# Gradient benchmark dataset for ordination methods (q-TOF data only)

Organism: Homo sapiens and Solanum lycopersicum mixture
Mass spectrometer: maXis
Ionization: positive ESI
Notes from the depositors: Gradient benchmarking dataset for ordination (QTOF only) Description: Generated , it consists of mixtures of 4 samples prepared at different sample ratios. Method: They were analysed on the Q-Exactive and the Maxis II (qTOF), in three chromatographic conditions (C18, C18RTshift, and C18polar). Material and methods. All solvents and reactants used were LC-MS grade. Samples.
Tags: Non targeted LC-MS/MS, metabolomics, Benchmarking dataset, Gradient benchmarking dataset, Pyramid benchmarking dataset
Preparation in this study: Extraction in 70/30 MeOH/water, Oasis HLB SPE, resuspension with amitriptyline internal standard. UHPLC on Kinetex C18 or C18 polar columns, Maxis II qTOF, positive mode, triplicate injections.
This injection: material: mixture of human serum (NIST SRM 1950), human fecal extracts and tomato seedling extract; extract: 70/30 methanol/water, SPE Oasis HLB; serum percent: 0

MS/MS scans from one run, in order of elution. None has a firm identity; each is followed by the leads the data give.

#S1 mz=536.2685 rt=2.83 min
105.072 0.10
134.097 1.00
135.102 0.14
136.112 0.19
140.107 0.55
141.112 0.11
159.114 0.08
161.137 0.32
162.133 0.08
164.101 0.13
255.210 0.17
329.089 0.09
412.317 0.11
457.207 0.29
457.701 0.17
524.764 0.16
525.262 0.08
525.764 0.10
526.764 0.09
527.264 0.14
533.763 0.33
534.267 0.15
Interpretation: Fragments with one fitting formula: 136.112 C9H14N+, 134.097 C9H12N+.

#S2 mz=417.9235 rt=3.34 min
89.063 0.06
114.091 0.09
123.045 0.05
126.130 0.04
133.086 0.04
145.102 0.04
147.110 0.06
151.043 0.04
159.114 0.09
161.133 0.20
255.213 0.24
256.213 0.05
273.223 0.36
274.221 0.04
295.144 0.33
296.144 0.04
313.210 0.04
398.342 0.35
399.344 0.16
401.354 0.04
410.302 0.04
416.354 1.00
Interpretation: Fragments with one fitting formula: 161.133 C12H17+, 123.045 C7H7O2+.

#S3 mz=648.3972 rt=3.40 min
89.061 0.28
102.069 0.25
115.076 0.06
117.090 0.08 <C6H13O2+>
119.046 0.07
123.085 0.08
133.085 1.00 <C6H13O3+>
134.083 0.08
159.101 0.09 <C8H15O3+>
175.101 0.09
177.112 0.34 <C8H17O4+>
178.114 0.09
216.120 0.11
221.137 0.14 <C10H21O5+>
267.115 0.07
273.219 0.07
334.153 0.07
433.226 0.06 <C17H37O12+>
435.265 0.07
547.347 0.06 <C28H51O10+>
576.388 0.19
577.392 0.12 <C30H57O10+>
Interpretation: Ion formula probably C32H58NO12+. (p = 0.80)

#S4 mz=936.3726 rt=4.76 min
121.065 0.18 <C8H9O+>
164.069 0.08
263.072 0.11 <C5H15N2O10+>
321.120 0.09
349.108 0.13
375.090 0.11
471.139 0.18
472.147 0.15
497.117 0.10
512.175 0.12
538.154 0.24 <C37H20N3O2+>
608.222 0.09
634.209 0.37 <C37H32NO9+>
635.210 0.08
675.233 0.11 <C39H35N2O9+>
771.285 0.56 <C52H39N2O5+>
772.296 0.27
773.303 0.08
799.286 1.00
800.296 0.52 <C49H42N3O8+>
801.281 0.10 <C49H41N2O9+>
936.383 0.09
Interpretation: Tentatively COc1cc(C=C(Oc2cc3c(cc2OC)C=C(C(=O)NCCc2ccc(O)cc2)C(C(=O)NCCc2ccc(O)cc2)C3c2ccc(O)c(OC)c2)C(=O)NCCc2ccc(O)cc2)ccc1O or a related isomer (C54H53N3O12, [M+H]+). (p = 0.52).
Chance of each structure for C54H53N3O12 [M+H]+: 26% COc1cc(C=C(Oc2cc3c(cc2OC)C=C(C(=O)NCCc2ccc(O)cc2)C(C(=O)NCCc2ccc(O)cc2)C3c2ccc(O)c(OC)c2)C(=O)NCCc2ccc(O)cc2)ccc1O | 8% COc1cc(C2Oc3c(OC)cc(C=C(Oc4ccc(C=CC(=O)NCCc5ccc(O)cc5)cc4OC)C(=O)NCCc4ccc(O)cc4)cc3C2C(=O)NCCc2ccc(O)cc2)ccc1O | 66% something else

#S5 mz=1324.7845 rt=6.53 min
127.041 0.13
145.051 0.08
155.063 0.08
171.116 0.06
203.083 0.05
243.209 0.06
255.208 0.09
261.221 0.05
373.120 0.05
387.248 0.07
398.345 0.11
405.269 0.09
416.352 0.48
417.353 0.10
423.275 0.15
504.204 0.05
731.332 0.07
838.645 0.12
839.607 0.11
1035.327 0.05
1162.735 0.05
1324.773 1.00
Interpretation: Fragments with one fitting formula: 171.116 C13H15+.

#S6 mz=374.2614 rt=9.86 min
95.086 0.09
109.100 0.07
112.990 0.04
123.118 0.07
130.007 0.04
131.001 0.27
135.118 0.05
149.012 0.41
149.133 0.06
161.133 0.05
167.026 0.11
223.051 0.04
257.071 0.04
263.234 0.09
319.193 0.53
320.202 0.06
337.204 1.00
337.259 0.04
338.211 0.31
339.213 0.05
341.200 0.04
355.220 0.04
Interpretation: Fragments with one fitting formula: 149.133 C11H17+, 95.086 C7H11+.

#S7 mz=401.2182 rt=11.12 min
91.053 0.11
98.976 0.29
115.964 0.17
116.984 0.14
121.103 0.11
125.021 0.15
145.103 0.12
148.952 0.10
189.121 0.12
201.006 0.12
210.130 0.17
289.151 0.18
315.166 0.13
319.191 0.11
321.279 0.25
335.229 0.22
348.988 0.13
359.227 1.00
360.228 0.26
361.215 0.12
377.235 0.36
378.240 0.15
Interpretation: No annotation.

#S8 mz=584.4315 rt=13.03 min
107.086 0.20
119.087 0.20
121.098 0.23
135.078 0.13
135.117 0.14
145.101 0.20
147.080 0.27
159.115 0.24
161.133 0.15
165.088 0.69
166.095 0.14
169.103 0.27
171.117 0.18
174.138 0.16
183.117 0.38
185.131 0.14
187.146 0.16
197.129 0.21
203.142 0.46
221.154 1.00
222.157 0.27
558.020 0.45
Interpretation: Ion formula probably C36H58NO5+.

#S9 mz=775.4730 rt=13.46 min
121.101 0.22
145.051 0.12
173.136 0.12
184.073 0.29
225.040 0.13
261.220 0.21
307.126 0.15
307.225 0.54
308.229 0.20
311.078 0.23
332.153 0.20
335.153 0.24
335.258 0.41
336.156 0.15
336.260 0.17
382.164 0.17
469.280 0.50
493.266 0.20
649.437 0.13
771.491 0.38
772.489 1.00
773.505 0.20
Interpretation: Fragments with one fitting formula: 121.101 C9H13+.
